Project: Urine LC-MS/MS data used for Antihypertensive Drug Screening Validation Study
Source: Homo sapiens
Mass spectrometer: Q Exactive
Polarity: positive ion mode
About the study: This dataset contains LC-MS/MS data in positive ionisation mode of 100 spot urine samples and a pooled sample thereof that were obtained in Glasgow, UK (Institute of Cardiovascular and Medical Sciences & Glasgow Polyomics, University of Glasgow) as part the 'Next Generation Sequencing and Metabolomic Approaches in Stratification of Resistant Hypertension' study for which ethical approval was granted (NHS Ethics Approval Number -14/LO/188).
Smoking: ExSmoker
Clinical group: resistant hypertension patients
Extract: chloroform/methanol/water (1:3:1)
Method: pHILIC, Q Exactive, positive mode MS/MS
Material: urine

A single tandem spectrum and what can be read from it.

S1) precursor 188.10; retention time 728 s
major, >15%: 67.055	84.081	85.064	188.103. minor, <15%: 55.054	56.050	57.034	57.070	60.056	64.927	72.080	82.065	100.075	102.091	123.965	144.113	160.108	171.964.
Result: Unknown.
